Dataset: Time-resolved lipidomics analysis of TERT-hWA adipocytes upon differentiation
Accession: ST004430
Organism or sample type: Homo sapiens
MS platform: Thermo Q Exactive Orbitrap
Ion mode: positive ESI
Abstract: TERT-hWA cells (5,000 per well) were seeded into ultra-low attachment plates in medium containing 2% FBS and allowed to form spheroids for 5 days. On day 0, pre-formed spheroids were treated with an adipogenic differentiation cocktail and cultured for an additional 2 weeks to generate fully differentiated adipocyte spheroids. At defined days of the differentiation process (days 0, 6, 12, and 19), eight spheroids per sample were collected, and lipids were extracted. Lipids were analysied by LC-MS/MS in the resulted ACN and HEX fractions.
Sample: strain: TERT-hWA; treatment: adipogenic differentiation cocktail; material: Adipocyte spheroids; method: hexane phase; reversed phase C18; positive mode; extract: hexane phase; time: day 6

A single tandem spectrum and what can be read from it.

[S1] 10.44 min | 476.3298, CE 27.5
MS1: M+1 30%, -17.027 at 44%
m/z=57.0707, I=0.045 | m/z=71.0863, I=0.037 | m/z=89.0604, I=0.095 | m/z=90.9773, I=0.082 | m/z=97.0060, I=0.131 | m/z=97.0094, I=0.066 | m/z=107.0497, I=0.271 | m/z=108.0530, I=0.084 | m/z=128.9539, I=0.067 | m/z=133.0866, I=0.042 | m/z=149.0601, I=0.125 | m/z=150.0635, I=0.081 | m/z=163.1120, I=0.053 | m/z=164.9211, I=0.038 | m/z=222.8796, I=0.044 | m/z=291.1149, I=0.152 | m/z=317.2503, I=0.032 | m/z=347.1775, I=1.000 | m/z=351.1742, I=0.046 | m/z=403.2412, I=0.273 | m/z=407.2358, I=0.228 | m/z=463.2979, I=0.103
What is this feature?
[M+NH4]+ of C28H43O3P; best candidate, uncertain: bis(2,4-ditert-butylphenyl) hydrogen phosphite, CC(C)(C)c1ccc(OP(O)Oc2ccc(C(C)(C)C)cc2C(C)(C)C)c(C(C)(C)C)c1. Likely class: Benzene and substituted derivatives. This scan alone may not settle the call. Confidence 0.52.
Structure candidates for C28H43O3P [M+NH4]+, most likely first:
- bis(2,4-ditert-butylphenyl) hydrogen phosphite, CC(C)(C)c1ccc(OP(O)Oc2ccc(C(C)(C)C)cc2C(C)(C)C)c(C(C)(C)C)c1: 52%
- something else: 48%
